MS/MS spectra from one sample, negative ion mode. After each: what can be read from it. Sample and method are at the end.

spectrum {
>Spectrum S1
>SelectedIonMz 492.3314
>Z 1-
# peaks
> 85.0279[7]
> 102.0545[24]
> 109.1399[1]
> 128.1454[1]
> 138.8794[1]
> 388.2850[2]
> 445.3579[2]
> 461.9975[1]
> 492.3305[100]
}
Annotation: Ion formula probably C28H46NO6-. Retention time: 4.6 min. Collision energy 30.
Structure candidates for C28H47NO6 [M-H]-, most likely first: CC(CCC(=O)NCCCC(=O)O)C1CCC2C3C(O)CC4CC(O)CCC4(C)C3CC(O)C12C (in silico) 0.08 | CCC(NC(=O)CCC(C)C1CCC2C3C(O)CC4CC(O)CCC4(C)C3CC(O)C12C)C(=O)O (in silico) 0.06 | CC(CCC(=O)NCCCC(=O)O)C1CCC2C3C(O)C(O)C4CC(O)CCC4(C)C3CCC12C (in silico) 0.03 | none of these 0.83
Peak assignments: 85.0279 C4H5O2- | 102.0545 C4H8NO2- | 492.3305 precursor

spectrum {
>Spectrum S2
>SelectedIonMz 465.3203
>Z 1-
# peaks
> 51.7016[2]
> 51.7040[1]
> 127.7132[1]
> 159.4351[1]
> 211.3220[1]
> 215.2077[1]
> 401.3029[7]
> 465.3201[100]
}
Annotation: Composition C27H45O6-; not identified further. This scan alone may not settle the call. Retention time: 4.6 min. Collision energy 30.

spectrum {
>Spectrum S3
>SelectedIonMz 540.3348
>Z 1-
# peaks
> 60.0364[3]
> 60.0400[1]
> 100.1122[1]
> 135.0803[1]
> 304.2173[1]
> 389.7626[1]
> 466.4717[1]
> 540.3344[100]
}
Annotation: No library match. No confident formula. By mass alone: 135.0803 C9H11O-, 100.1122 C6H14N-. Retention time: 4.9 min. Collision energy 30.

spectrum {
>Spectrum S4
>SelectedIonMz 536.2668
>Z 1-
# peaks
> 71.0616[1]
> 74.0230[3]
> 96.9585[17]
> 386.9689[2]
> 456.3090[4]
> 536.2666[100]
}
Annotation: Ion formula probably C28H42NO7S-. Retention time: 5.1 min. Collision energy 30.
Structure candidates for C28H43NO7S [M-H]-, most likely first: CC(C(=O)O)N1CC=C(CCC2C(=COS(=O)(=O)O)CCC3C2(C)CCC2C(C)(C)CCCC23C)C1=O 0.12 | none of these 0.88
Peak assignments: 74.0230 C2H4NO2- | 96.9585 HO4S- | 456.3090 C28H42NO4- (loss of SO3) | 536.2666 precursor

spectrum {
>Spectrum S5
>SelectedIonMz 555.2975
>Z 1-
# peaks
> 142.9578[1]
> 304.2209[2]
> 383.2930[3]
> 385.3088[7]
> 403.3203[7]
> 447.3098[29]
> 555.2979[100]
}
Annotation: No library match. Candidate ion formulas, none certain: C29H47O8S-, score 0.50. Top candidate: [M-H]- of C29H48O8S. If C29H47O8S-: fragments: 385.3088 C26H41O2-, 383.2930 C26H39O2-. Retention time: 5.1 min. Collision energy 30.

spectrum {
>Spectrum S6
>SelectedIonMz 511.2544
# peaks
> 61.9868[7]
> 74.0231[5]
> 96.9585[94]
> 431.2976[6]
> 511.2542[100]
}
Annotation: Ion C26H40NO7S-, likely [M-H]- of C26H41NO7S; structure open. Likely class: Steroids and steroid derivatives. The selected precursor is its M+1 isotope peak. Retention time: 5.1 min. Collision energy 30.

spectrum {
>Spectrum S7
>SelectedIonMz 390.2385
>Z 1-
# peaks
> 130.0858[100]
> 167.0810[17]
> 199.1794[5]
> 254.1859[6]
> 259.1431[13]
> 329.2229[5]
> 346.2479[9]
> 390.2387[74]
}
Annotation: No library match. Candidate ion formulas, none certain: C21H32N3O4-, score 0.88; C19H37NO5P-, score 0.09. Top candidate: [M-H]- of C21H33N3O4. If C21H32N3O4-: fragments: 346.2479 C20H32N3O2-, 259.1431 C15H19N2O2-, 199.1794 C11H23N2O-, 167.0810 C8H11N2O2-, 130.0858 C6H12NO2-. Retention time: 5.2 min. Collision energy 30.

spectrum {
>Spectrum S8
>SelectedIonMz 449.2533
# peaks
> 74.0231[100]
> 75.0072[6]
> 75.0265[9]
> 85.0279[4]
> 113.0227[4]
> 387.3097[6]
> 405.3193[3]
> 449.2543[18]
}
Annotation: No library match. No confident formula. The spectrum may be mixed. Retention time: 5.4 min. Collision energy 30.

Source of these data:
Source: Homo sapiens
MS platform: Thermo Q Exactive Plus Orbitrap
Material: jejunum lumen supernatant
Time: time point 12
Method: HILIC, negative mode
This injection: factor: Time point 12
Data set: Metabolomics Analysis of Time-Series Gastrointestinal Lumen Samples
